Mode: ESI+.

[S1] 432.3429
112.0739:12[C6H10NO+] 273.2210:5[C19H29O+] 414.3376:100[C27H44NO2+ (H2O lost)] 415.3421:28 416.3524:5
Annotation?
Tentatively CC1CNC2C(C)C3C(CC4C5CCC6CC(O)CCC6(C)C5CCC43C)OC2(O)C1 or a related isomer (C27H45NO3, [M+H]+). Retention time: 174 s.
Structure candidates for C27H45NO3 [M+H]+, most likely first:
CC1CNC2C(C)C3C(CC4C5CCC6CC(O)CCC6(C)C5CCC43C)OC2(O)C1 0.18
CC1CNC2(CC1O)OC1CC3C4CCC5CC(O)CCC5(C)C4CCC3(C)C1C2C 0.06
Peimine, CC1CCC2N(C1)CC1C3CC4C(CC(O)C5CC(O)CCC54C)C3CCC1C2(C)O 0.03
none of these 0.73

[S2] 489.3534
173.1340:20[C13H17+] 175.1484:22[C13H19+] 187.1473:21[C14H19+] 189.1647:32[C14H21+] 201.1640:42[C15H21+] 205.1581:100[C14H21O+] 206.1592:19 219.1740:23[C15H23O+] 407.3327:47[C29H43O+ (CH6O4 lost)] 425.3404:28[C29H45O2+ (CH2O2 + H2O lost)]
Which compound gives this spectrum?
[M+H]+ of C30H48O5; probably euscaphic acid, CC1CCC2(C(=O)O)CCC3(C)C(=CCC4C5(C)CC(O)C(O)C(C)(C)C5CCC43C)C2C1(C)O or a near isomer. This scan alone may not settle the call. Retention time: 236 s.
Structure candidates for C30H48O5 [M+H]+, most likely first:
euscaphic acid, CC1CCC2(C(=O)O)CCC3(C)C(=CCC4C5(C)CC(O)C(O)C(C)(C)C5CCC43C)C2C1(C)O 0.45
arjunic acid, CC1(C)CCC2(C(=O)O)CCC3(C)C(=CCC4C5(C)CC(O)C(O)C(C)(C)C5CCC43C)C2C1O 0.06
CC(C(=O)O)C1(O)CCC2C3=CCC4C5(C)CC(O)C(O)C(C)(C)C5CCC4(C)C3(C)CCC21C 0.04
CC1(C)CCC2(C(=O)O)CCC3(C)C(=CCC4C5(C)CC(O)C(O)C(C)(C)C5CCC43C)C2(O)C1 0.04
none of these 0.41

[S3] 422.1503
201.0827:5[C12H10FN2+] 242.1098:9 256.1237:8[C15H15FN3+] 270.1403:100 271.1441:22 282.1420:5 284.1566:26 342.1620:9 344.1775:13[C19H23FN3O2+ (CH2O2S lost)] 422.1548:42[C20H25FN3O4S+ precursor]
Best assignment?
Tentatively CC(C)c1nc(N(C)S(C)(=O)=O)nc(-c2ccc(F)cc2)c1C=CC1OCCO1 or a related isomer (C20H24FN3O4S, [M+H]+). Retention time: 282 s.

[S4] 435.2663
119.0847:8[C9H11+] 147.1155:11[C11H15+] 201.1611:6 331.2216:9 333.2433:13 375.2490:43[C25H36K+ (C2H4O2 lost)] 376.2536:6 377.2700:7 433.2623:9 435.2698:100
What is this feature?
Tentative composition C27H40KO2+. This ion alone may not settle the call. Retention time: 283 s.

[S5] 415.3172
145.1013:43[C11H13+] 147.1164:20[C11H15+] 159.1144:28 171.1159:16[C13H15+] 173.1318:23[C13H17+] 213.1640:24[C16H21+] 227.1807:23[C17H23+] 254.2031:18 397.3113:100[C27H41O2+ (H2O lost)] 398.3143:18
What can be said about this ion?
[M+H-2H2O]+ of C27H46O5; probably trihydroxycholestanoic acid, CC(CCCC(C)C1CCC2C3C(O)CC4CC(O)CCC4(C)C3CC(O)C12C)C(=O)O or a near isomer. Retention time: 294 s.
Structure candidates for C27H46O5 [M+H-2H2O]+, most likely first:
trihydroxycholestanoic acid, CC(CCCC(C)C1CCC2C3C(O)CC4CC(O)CCC4(C)C3CC(O)C12C)C(=O)O 0.11
CC(CCCC(C)C1CC(O)C2C3C(O)CC4CC(O)CCC4(C)C3CCC12C)C(=O)O 0.06
CCC1C(O)C2C(CC(O)C3(C)C(C(C)CC(C)C(=O)O)CCC23)C2(C)CCC(O)CC12 0.04
none of these 0.79

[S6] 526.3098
93.0720:9 95.0812:7 98.9816:14 166.0474:11 184.0745:27 185.0777:15 243.0945:7 328.2306:8 341.3024:100[C21H41O3+] 342.3059:18
Best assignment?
Tentatively the lipid LPS 18:0 (C24H48NO9P, [M+H]+). Retention time: 378 s.

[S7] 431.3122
121.0620:24 139.0748:39[C8H11O2+] 145.1018:30[C11H13+] 185.1322:20[C14H17+] 241.1893:20 251.1794:67 269.1912:100[C19H25O+] 270.1922:27 287.1978:56[C19H27O2+] 288.2047:22
Best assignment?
[M+H]+ of C27H42O4; probably Ruscogenin, CC1CCC2(OC1)OC1CC3C4CC=C5CC(O)CC(O)C5(C)C4CCC3(C)C1C2C or a near isomer. Retention time: 393 s.
Structure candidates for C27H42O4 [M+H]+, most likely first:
Ruscogenin, CC1CCC2(OC1)OC1CC3C4CC=C5CC(O)CC(O)C5(C)C4CCC3(C)C1C2C 0.49
Yuccagenin, CC1CCC2(OC1)OC1CC3C4CC=C5CC(O)C(O)CC5(C)C4CCC3(C)C1C2C 0.25
CC1CCC2(OC1)OC1CC3C4CC=C5CC(OO)CCC5(C)C4CCC3(C)C1C2C 0.03
none of these 0.23

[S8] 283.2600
93.0686:78[C7H9+] 95.0845:70[C7H11+] 97.0636:51[C6H9O+] 97.1002:25[C7H13+] 107.0841:100[C8H11+] 109.0998:44[C8H13+] 111.0790:30[C7H11O+] 121.0994:82[C9H13+] 135.1156:74[C10H15+] 149.1317:48[C11H17+]
What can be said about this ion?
Likely formula C18H34O2 ([M+H]+, ion C18H35O2+). Retention time: 424 s.

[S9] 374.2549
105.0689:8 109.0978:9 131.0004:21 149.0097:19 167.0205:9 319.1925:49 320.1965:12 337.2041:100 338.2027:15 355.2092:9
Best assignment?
Tentative composition C19H36NO6+. This spectrum alone may not be enough to confirm it. Some main peaks are unassigned, so the spectrum may be mixed. Retention time: 486 s.

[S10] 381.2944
95.0478:29 107.0476:5 111.0816:4[C7H11O+] 113.0584:100 114.0634:7 121.0963:5 145.1007:6[C11H13+] 149.1300:5 321.2719:7 381.2986:32[C21H42NaO4+ precursor]
What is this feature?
Tentative composition C21H42NaO4+. Retention time: 588 s.

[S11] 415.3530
123.0801:7[C8H11O+] 151.0742:100[C9H11O2+] 152.0784:12 161.1320:14[C12H17+] 177.0903:11[C11H13O2+] 191.1061:36[C12H15O2+] 192.1107:5 205.1202:14[C13H17O2+] 255.2114:12[C19H27+] 273.2205:18[C19H29O+]
Identity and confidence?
Tentative composition C28H47O2+. Class: Prenol lipids. Retention time: 632 s.
Structure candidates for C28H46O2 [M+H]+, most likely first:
CC(C)=CCCC(C)CCCC(C)CCCC1(C)CCc2cc(O)c(C)c(C)c2O1 0.14
CC(C)=CCCC(C)CCCC(C)CCCC1(C)CCc2c(C)c(O)cc(C)c2O1 0.13
none of these 0.73

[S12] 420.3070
108.0436:11[C6H6NO+] 110.0596:12[C6H8NO+] 136.0385:100[C7H6NO2+] 137.0408:6 138.0539:6[C7H8NO2+] 154.0492:7[C7H8NO3+] 164.0334:5[C8H6NO3+] 262.1376:5 402.2973:10[C25H40NO3+ (H2O lost)] 420.3105:48[C25H42NO4+ precursor]
What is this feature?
Tentatively 2-hydroxy-5-(octadecanoylamino)benzoic acid, CCCCCCCCCCCCCCCCCC(=O)Nc1ccc(O)c(C(=O)O)c1 or a related isomer (C25H41NO4, [M+H]+). This scan alone may not settle the call. Retention time: 652 s.
Structure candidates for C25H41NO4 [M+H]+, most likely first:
2-hydroxy-5-(octadecanoylamino)benzoic acid, CCCCCCCCCCCCCCCCCC(=O)Nc1ccc(O)c(C(=O)O)c1 0.51
none of these 0.49

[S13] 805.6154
148.0013:12 180.0993:19 301.1530:17 313.2719:13[C19H37O3+] 405.2993:88 406.3074:20 423.3096:100 424.3097:34 486.2643:22 504.2781:10
Best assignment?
Tentative composition C46H86NaO9+. This ion alone may not settle the call. Retention time: 662 s.

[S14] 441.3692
135.1143:8 149.1303:8 161.1328:12[C12H17+] 177.1610:11 189.1624:7[C14H21+] 215.1751:6 235.1686:17[C15H23O2+] 287.2375:11[C20H31O+] 423.3629:11[C30H47O+ (H2O lost)] 441.3704:100[C30H49O2+ precursor]
What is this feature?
Tentative composition C30H49O2+. Retention time: 668 s.
Structure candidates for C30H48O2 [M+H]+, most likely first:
11-oxo-alpha-amyrin, CC1CCC2(C)CCC3(C)C(=CC(=O)C4C5(C)CCC(O)C(C)(C)C5CCC43C)C2C1C 0.17
none of these 0.83

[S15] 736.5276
184.0764:4[C12H10NO+] 272.2488:3 273.2534:4 282.2775:13[C18H36NO+] 300.2968:4 554.5100:7 555.5245:8 572.5220:4 734.5439:4 736.5341:100[C42H75NO7P+ precursor]
Best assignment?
Tentatively the lipid PC O-34:6 (C42H74NO7P, [M+H]+). This scan alone may not settle the call. Retention time: 736 s.

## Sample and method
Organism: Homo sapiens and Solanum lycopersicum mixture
Acquired on: maXis
Serum percent: 0
Extract: 70/30 methanol/water, SPE Oasis HLB
Material: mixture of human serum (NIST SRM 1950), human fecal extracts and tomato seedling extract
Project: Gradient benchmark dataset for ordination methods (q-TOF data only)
